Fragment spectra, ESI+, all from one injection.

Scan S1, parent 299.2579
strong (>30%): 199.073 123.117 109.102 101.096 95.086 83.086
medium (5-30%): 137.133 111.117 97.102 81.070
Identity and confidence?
Best ion formula, uncertain: C18H35O3+. Estimated probability 0.89. It comes off at 10.4 min.
Peak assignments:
  81.070 C6H9+
  83.086 C6H11+
  95.086 C7H11+
  97.102 C7H13+
  101.096 C6H13O+ (loss of C12H22O2)
  109.102 C8H13+ (loss of C10H22O3)
  111.117 C8H15+ (loss of C10H20O3)
  123.117 C9H15+ (loss of C9H20O3)
  137.133 C10H17+ (loss of C8H18O3)

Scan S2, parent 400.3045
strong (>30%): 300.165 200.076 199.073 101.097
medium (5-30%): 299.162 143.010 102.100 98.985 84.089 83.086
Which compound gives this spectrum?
By mass alone: 101.097 C6H13O+, 83.086 C6H11+. It comes off at 10.4 min.

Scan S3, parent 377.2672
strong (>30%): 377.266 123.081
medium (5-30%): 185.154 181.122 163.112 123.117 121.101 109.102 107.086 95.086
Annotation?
Best ion formula, uncertain: C21H38NaO4+. Another ion of the same compound would help confirm this. Estimated probability 0.79. It comes off at 10.5 min.
Peak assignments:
  95.086 C7H11+
  107.086 C8H11+
  109.102 C8H13+
  123.117 C9H15+
  163.112 C11H15O+
  181.122 C11H17O2+ (loss of C10H21NaO2)
  185.154 C11H21O2+ (loss of C10H17NaO2)
  377.266 C21H38NaO4+ precursor

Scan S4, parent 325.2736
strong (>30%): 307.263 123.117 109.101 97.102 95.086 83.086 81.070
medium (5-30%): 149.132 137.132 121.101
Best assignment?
C20H37O3+; most likely C20H36O3 as [M+H]+. No structure assigned. Estimated probability 0.78. It comes off at 10.5 min.
Peak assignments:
  81.070 C6H9+
  83.086 C6H11+
  95.086 C7H11+
  97.102 C7H13+
  109.101 C8H13+
  123.117 C9H15+
  137.132 C10H17+ (loss of C10H20O3)
  149.132 C11H17+ (loss of C9H20O3)

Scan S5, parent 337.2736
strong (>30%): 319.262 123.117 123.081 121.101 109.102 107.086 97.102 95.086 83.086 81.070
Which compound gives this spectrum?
Tentatively the lipid MG 18:2 (C21H38O4, [M+H-H2O]+). Estimated probability 0.61. It comes off at 10.6 min.
Peak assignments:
  81.070 C6H9+
  83.086 C6H11+
  95.086 C7H11+
  97.102 C7H13+
  107.086 C8H11+
  109.102 C8H13+
  123.117 C9H15+

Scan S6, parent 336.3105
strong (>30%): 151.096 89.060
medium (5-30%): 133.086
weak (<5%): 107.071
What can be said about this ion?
[M+NH4]+ of C18H38O4; probably Triethylene Glycol Monododecyl Ether, CCCCCCCCCCCCOCCOCCOCCO or a near isomer. Class: Organooxygen compounds. Estimated probability 0.71. It comes off at 10.8 min.
Peak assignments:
  107.071 C4H11O3+
  151.096 C6H15O4+ (loss of C12H27N)
Chance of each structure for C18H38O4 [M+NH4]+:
  Triethylene Glycol Monododecyl Ether, CCCCCCCCCCCCOCCOCCOCCO 71%
  2-[2-[2-(10-methylundecoxy)ethoxy]ethoxy]ethanol, CC(C)CCCCCCCCCOCCOCCOCCO 6%
  2-[2-[2-(3-methylundecoxy)ethoxy]ethoxy]ethanol, CCCCCCCCC(C)CCOCCOCCOCCO 5%
  2-[2-[2-(9-methylundecoxy)ethoxy]ethoxy]ethanol, CCC(C)CCCCCCCCOCCOCCOCCO 4%
  2-[2-[2-(5-methylundecoxy)ethoxy]ethoxy]ethanol, CCCCCCC(C)CCCCOCCOCCOCCO 3%
  something else 11%

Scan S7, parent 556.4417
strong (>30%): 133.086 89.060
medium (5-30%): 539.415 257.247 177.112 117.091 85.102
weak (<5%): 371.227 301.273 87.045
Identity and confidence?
[M+NH4]+ of C28H58O9; a weak lead is Octaethylene glycol monododecyl ether, CCCCCCCCCCCCOCCOCCOCCOCCOCCOCCOCCOCCO or something close to it. Class: Organooxygen compounds. Estimated probability 0.58. It comes off at 10.8 min.
Peak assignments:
  85.102 C6H13+
  87.045 C4H7O2+
  89.060 C4H9O2+
  117.091 C6H13O2+
  133.086 C6H13O3+
  177.112 C8H17O4+
  257.247 C16H33O2+
  301.273 C18H37O3+
  371.227 C16H35O9+ (loss of C12H27N)
  539.415 C28H59O9+ (loss of NH3)
Chance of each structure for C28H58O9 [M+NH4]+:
  Octaethylene glycol monododecyl ether, CCCCCCCCCCCCOCCOCCOCCOCCOCCOCCOCCOCCO 58%
  something else 42%

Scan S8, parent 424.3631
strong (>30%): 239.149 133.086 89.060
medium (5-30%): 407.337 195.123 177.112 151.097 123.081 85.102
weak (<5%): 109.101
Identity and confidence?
[M+NH4]+ of C22H46O6; probably Laureth-5, CCCCCCCCCCCCOCCOCCOCCOCCOCCO or a near isomer. Class: Organooxygen compounds. Estimated probability 0.80. It comes off at 10.9 min.
Peak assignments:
  85.102 C6H13+
  109.101 C8H13+
  151.097 C6H15O4+
  195.123 C8H19O5+
  239.149 C10H23O6+ (loss of C12H27N)
  407.337 C22H47O6+ (loss of NH3)
Chance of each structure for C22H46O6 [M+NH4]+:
  Laureth-5, CCCCCCCCCCCCOCCOCCOCCOCCOCCO 80%
  something else 20%

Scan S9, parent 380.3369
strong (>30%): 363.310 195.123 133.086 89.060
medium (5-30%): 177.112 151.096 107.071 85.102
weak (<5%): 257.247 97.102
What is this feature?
[M+NH4]+ of C20H42O5; probably 3,6,9,12-Tetraoxatetracosan-1-ol, CCCCCCCCCCCCOCCOCCOCCOCCO or a near isomer. Class: Organooxygen compounds. Estimated probability 0.83. It comes off at 10.9 min.
Peak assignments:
  85.102 C6H13+
  107.071 C4H11O3+
  151.096 C6H15O4+
  195.123 C8H19O5+ (loss of C12H27N)
  363.310 C20H43O5+ (loss of NH3)
Chance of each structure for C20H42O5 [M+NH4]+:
  3,6,9,12-Tetraoxatetracosan-1-ol, CCCCCCCCCCCCOCCOCCOCCOCCO 83%
  2-[2-[2-[2-(3-methylundecoxy)ethoxy]ethoxy]ethoxy]ethanol, CCCCCCCCC(C)CCOCCOCCOCCOCCO 6%
  something else 11%

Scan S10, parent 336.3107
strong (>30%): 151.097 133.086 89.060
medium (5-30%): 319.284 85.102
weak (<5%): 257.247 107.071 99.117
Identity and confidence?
[M+NH4]+ of C18H38O4; probably Triethylene Glycol Monododecyl Ether, CCCCCCCCCCCCOCCOCCOCCO or a near isomer. Class: Organooxygen compounds. Estimated probability 0.72. It comes off at 10.9 min.
Peak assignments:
  85.102 C6H13+
  107.071 C4H11O3+
  151.097 C6H15O4+ (loss of C12H27N)
  319.284 C18H39O4+ (loss of NH3)
Chance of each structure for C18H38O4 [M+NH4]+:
  Triethylene Glycol Monododecyl Ether, CCCCCCCCCCCCOCCOCCOCCO 72%
  2-[2-[2-(10-methylundecoxy)ethoxy]ethoxy]ethanol, CC(C)CCCCCCCCCOCCOCCOCCO 6%
  2-[2-[2-(3-methylundecoxy)ethoxy]ethoxy]ethanol, CCCCCCCCC(C)CCOCCOCCOCCO 5%
  2-[2-[2-(9-methylundecoxy)ethoxy]ethoxy]ethanol, CCC(C)CCCCCCCCOCCOCCOCCO 4%
  2-[2-[2-(5-methylundecoxy)ethoxy]ethoxy]ethanol, CCCCCCC(C)CCCCOCCOCCOCCO 3%
  something else 10%

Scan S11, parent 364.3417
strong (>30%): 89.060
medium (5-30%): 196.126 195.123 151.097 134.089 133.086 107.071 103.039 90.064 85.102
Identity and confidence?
[M+NH4]+ of C20H42O4; a weak lead is 2-[2-(2-tetradecoxyethoxy)ethoxy]ethanol, CCCCCCCCCCCCCCOCCOCCOCCO or something close to it. Class: Organooxygen compounds. Estimated probability 0.51. It comes off at 10.9 min.
Peak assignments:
  85.102 C6H13+
  103.039 C4H7O3+
  107.071 C4H11O3+
  151.097 C6H15O4+
Chance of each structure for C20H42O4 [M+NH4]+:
  2-[2-(2-tetradecoxyethoxy)ethoxy]ethanol, CCCCCCCCCCCCCCOCCOCCOCCO 51%
  something else 49%

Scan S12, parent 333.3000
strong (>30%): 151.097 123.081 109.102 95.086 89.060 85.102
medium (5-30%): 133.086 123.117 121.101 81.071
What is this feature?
[M+H]+ of C19H40O4; a weak lead is 2-[2-(2-tridecoxyethoxy)ethoxy]ethanol, CCCCCCCCCCCCCOCCOCCOCCO or something close to it. Class: Organooxygen compounds. Estimated probability 0.51. It comes off at 10.9 min.
Peak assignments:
  81.071 C6H9+
  85.102 C6H13+
  95.086 C7H11+
  109.102 C8H13+
  123.117 C9H15+
  151.097 C6H15O4+ (loss of C13H26)
Chance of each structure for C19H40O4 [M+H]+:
  2-[2-(2-tridecoxyethoxy)ethoxy]ethanol, CCCCCCCCCCCCCOCCOCCOCCO 17%
  something else 83%

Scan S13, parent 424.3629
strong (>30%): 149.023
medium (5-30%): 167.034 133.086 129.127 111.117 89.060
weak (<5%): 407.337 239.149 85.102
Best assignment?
The ion is C22H50NO6+. It comes off at 11.0 min.

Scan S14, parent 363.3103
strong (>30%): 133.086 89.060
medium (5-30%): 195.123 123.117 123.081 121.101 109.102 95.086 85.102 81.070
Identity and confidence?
[M+H]+ of C20H42O5; a weak lead is 3,6,9,12-Tetraoxatetracosan-1-ol, CCCCCCCCCCCCOCCOCCOCCOCCO or something close to it. Class: Organooxygen compounds. Estimated probability 0.56. It comes off at 11.0 min.
Peak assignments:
  81.070 C6H9+
  85.102 C6H13+
  95.086 C7H11+
  109.102 C8H13+
  123.117 C9H15+
  195.123 C8H19O5+ (loss of C12H24)
Chance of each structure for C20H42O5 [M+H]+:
  3,6,9,12-Tetraoxatetracosan-1-ol, CCCCCCCCCCCCOCCOCCOCCOCCO 29%
  2-[2-[2-[2-(3-methylundecoxy)ethoxy]ethoxy]ethoxy]ethanol, CCCCCCCCC(C)CCOCCOCCOCCOCCO 3%
  something else 68%

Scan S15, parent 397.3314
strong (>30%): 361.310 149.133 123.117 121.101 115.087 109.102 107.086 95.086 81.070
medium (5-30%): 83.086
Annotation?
C24H45O4+; most likely C24H44O4 as [M+H]+. No structure assigned. Estimated probability 0.78. It comes off at 11.0 min.
Peak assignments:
  81.070 C6H9+
  83.086 C6H11+
  95.086 C7H11+
  107.086 C8H11+
  109.102 C8H13+
  123.117 C9H15+
  149.133 C11H17+
  361.310 C24H41O2+ (loss of 2 H2O)

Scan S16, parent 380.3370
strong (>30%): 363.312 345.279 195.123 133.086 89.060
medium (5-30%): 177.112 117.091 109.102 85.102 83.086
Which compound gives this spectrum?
[M+NH4]+ of C20H42O5; probably 3,6,9,12-Tetraoxatetracosan-1-ol, CCCCCCCCCCCCOCCOCCOCCOCCO or a near isomer. Class: Organooxygen compounds. Estimated probability 0.79. It comes off at 11.0 min.
Peak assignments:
  83.086 C6H11+
  85.102 C6H13+
  109.102 C8H13+
  117.091 C6H13O2+
  195.123 C8H19O5+ (loss of C12H27N)
  363.312 C20H43O5+ (loss of NH3)
Chance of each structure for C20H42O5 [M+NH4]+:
  3,6,9,12-Tetraoxatetracosan-1-ol, CCCCCCCCCCCCOCCOCCOCCOCCO 79%
  2-[2-[2-[2-(3-methylundecoxy)ethoxy]ethoxy]ethoxy]ethanol, CCCCCCCCC(C)CCOCCOCCOCCOCCO 6%
  something else 15%

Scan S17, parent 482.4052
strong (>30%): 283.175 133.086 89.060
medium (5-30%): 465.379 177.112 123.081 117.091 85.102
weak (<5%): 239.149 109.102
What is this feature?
C25H56NO7+; most likely C25H52O7 as [M+NH4]+. No structure assigned. Class: Organooxygen compounds. Estimated probability 0.86. It comes off at 11.0 min.
Peak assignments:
  85.102 C6H13+
  109.102 C8H13+
  117.091 C6H13O2+
  239.149 C10H23O6+
  283.175 C12H27O7+ (loss of C13H29N)
  465.379 C25H53O7+ (loss of NH3)
Chance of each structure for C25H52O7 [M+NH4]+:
  CCCCCCCCCCCCCOCCOCCOCCOCCOCCOCCO 27%
  CCCCCCCCCCCC(C)OCCOCCOCCOCCOCCOCCO (in silico) 8%
  something else 65%

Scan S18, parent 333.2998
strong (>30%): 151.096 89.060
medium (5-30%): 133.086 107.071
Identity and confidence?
[M+H]+ of C19H40O4; probably 2-[2-(2-tridecoxyethoxy)ethoxy]ethanol, CCCCCCCCCCCCCOCCOCCOCCO or a near isomer. Class: Organooxygen compounds. Estimated probability 0.70. It comes off at 11.1 min.
Peak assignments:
  107.071 C4H11O3+
  151.096 C6H15O4+ (loss of C13H26)
Chance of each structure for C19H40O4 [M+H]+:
  2-[2-(2-tridecoxyethoxy)ethoxy]ethanol, CCCCCCCCCCCCCOCCOCCOCCO 70%
  something else 30%

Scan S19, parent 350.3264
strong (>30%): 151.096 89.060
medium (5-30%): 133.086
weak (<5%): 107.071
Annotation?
[M+NH4]+ of C19H40O4; a weak lead is 2-[2-(2-tridecoxyethoxy)ethoxy]ethanol, CCCCCCCCCCCCCOCCOCCOCCO or something close to it. Class: Organooxygen compounds. Estimated probability 0.50. It comes off at 11.1 min.
Peak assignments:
  107.071 C4H11O3+
  151.096 C6H15O4+ (loss of C13H29N)
Chance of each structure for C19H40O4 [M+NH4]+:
  2-[2-(2-tridecoxyethoxy)ethoxy]ethanol, CCCCCCCCCCCCCOCCOCCOCCO 50%
  2-[2-(2-tridecan-2-yloxyethoxy)ethoxy]ethanol, CCCCCCCCCCCC(C)OCCOCCOCCO 9%
  something else 41%

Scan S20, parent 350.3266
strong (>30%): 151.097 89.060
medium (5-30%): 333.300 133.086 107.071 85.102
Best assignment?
[M+NH4]+ of C19H40O4; a weak lead is 2-[2-(2-tridecoxyethoxy)ethoxy]ethanol, CCCCCCCCCCCCCOCCOCCOCCO or something close to it. Class: Organooxygen compounds. Estimated probability 0.58. It comes off at 11.2 min.
Peak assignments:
  85.102 C6H13+
  107.071 C4H11O3+
  151.097 C6H15O4+ (loss of C13H29N)
  333.300 C19H41O4+ (loss of NH3)
Chance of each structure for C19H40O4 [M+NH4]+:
  2-[2-(2-tridecoxyethoxy)ethoxy]ethanol, CCCCCCCCCCCCCOCCOCCOCCO 58%
  something else 42%

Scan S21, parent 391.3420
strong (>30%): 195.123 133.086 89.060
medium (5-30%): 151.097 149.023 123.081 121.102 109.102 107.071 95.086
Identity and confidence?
[M+H]+ of C22H46O5; a weak lead is 2-[2-[2-(2-tetradecoxyethoxy)ethoxy]ethoxy]ethanol, CCCCCCCCCCCCCCOCCOCCOCCOCCO or something close to it. Class: Organooxygen compounds. Estimated probability 0.69. It comes off at 11.3 min.
Peak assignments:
  95.086 C7H11+
  107.071 C4H11O3+
  109.102 C8H13+
  151.097 C6H15O4+
  195.123 C8H19O5+ (loss of C14H28)
Chance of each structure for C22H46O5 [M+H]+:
  2-[2-[2-(2-tetradecoxyethoxy)ethoxy]ethoxy]ethanol, CCCCCCCCCCCCCCOCCOCCOCCOCCO 69%
  something else 31%

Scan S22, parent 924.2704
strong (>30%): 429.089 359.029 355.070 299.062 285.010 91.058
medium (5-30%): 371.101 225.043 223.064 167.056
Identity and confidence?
Likely siloxane background ion. Estimated probability 0.95. It comes off at 11.3 min.

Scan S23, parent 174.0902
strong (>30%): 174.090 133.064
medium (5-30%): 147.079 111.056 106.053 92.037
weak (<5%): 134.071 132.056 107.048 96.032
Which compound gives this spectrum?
Neutral losses: HCN to 147.079. By mass alone: 134.071 C7H8N3+, 132.056 C7H6N3+. It comes off at 11.3 min.

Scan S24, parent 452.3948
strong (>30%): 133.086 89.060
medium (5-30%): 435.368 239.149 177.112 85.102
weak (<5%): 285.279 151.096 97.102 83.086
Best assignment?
[M+NH4]+ of C24H50O6; a weak lead is CCCCCCCCCCCCCCOCCOCCOCCOCCOCCO or something close to it. Class: Organooxygen compounds. Estimated probability 0.54. It comes off at 11.3 min.
Peak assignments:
  85.102 C6H13+
  97.102 C7H13+
  151.096 C6H15O4+
  239.149 C10H23O6+
  435.368 C24H51O6+ (loss of NH3)
Chance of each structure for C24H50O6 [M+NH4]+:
  CCCCCCCCCCCCCCOCCOCCOCCOCCOCCO 54%
  something else 46%

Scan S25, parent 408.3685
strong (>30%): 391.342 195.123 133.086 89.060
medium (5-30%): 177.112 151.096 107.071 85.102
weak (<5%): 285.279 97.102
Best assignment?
[M+NH4]+ of C22H46O5; a weak lead is 2-[2-[2-(2-tetradecoxyethoxy)ethoxy]ethoxy]ethanol, CCCCCCCCCCCCCCOCCOCCOCCOCCO or something close to it. Class: Organooxygen compounds. Estimated probability 0.69. It comes off at 11.4 min.
Peak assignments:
  85.102 C6H13+
  107.071 C4H11O3+
  151.096 C6H15O4+
  195.123 C8H19O5+
  391.342 C22H47O5+ (loss of NH3)
Chance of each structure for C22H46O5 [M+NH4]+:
  2-[2-[2-(2-tetradecoxyethoxy)ethoxy]ethoxy]ethanol, CCCCCCCCCCCCCCOCCOCCOCCOCCO 69%
  something else 31%

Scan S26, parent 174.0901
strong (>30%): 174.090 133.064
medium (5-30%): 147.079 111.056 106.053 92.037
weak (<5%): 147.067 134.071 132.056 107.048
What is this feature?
Neutral losses: HCN to 147.079. By mass alone: 134.071 C7H8N3+, 132.056 C7H6N3+. It comes off at 11.4 min.

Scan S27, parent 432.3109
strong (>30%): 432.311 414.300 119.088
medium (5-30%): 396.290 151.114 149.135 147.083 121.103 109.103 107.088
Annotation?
The ion is C26H42NO4+. This scan alone may not settle the call. It comes off at 11.4 min.

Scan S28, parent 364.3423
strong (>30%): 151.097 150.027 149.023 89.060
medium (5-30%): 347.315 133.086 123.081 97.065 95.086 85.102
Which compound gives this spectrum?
C20H46NO4+; most likely C20H42O4 as [M+NH4]+. No structure assigned. Class: Organooxygen compounds. Estimated probability 0.90. It comes off at 11.4 min.
Peak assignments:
  85.102 C6H13+
  95.086 C7H11+
  97.065 C6H9O+
  151.097 C6H15O4+
  347.315 C20H43O4+ (loss of NH3)
Chance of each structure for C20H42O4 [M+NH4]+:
  2-[2-(2-tetradecoxyethoxy)ethoxy]ethanol, CCCCCCCCCCCCCCOCCOCCOCCO 30%
  something else 70%

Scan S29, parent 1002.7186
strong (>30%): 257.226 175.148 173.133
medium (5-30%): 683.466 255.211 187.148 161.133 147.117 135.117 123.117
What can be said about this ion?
Best ion formula, uncertain: C65H96NO7+. Estimated probability 0.56. It comes off at 11.5 min.
Peak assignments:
  123.117 C9H15+
  135.117 C10H15+
  147.117 C11H15+
  161.133 C12H17+
  173.133 C13H17+
  175.148 C13H19+
  187.148 C14H19+
  255.211 C19H27+
  257.226 C19H29+

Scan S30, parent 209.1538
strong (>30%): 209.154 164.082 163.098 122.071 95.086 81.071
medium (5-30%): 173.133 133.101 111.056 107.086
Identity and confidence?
The ion is C13H21O2+. Estimated probability 0.99. It comes off at 11.5 min.
Peak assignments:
  81.071 C6H9+ (loss of C7H12O2)
  95.086 C7H11+ (loss of C6H10O2)
  107.086 C8H11+ (loss of C5H10O2)
  133.101 C10H13+ (loss of C3H8O2)
  173.133 C13H17+ (loss of 2 H2O)
  209.154 C13H21O2+ precursor

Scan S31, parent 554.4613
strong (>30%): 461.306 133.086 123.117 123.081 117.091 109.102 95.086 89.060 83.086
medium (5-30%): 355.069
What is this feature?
C29H64NO8+; most likely C29H60O8 as [M+NH4]+. No structure assigned. Class: Organooxygen compounds. This scan alone may not settle the call. Estimated probability 0.85. It comes off at 11.5 min.
Peak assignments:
  83.086 C6H11+
  95.086 C7H11+
  109.102 C8H13+
  117.091 C6H13O2+
  123.117 C9H15+
Chance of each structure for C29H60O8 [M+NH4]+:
  CCCCCCCCCCCCCCCOCCOCCOCCOCCOCCOCCOCCO 39%
  something else 61%

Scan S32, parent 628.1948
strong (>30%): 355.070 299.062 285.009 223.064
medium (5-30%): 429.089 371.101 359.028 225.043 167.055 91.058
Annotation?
Likely siloxane background ion. Estimated probability 0.95. It comes off at 11.5 min.

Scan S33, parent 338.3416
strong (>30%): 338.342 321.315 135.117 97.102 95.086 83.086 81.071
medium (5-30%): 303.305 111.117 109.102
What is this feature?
C22H44NO+; most likely C22H43NO as [M+H]+. No structure assigned. Class: Fatty Acyls. Estimated probability 0.98. It comes off at 11.6 min.
Peak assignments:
  81.071 C6H9+
  83.086 C6H11+
  95.086 C7H11+
  97.102 C7H13+
  109.102 C8H13+
  111.117 C8H15+
  135.117 C10H15+
  303.305 C22H39+ (loss of H2O + NH3)
  321.315 C22H41O+ (loss of NH3)
  338.342 C22H44NO+ precursor

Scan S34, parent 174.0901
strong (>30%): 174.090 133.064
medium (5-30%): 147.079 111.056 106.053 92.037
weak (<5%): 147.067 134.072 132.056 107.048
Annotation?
Neutral losses: HCN to 147.079. By mass alone: 134.072 C7H8N3+, 132.056 C7H6N3+. It comes off at 11.6 min.

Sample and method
Species named by the depositors: Bacillariophyta
Acquired on: Q Exactive
Preparation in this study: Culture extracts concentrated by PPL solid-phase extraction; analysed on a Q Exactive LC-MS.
Extract: PPL solid-phase extraction
Title: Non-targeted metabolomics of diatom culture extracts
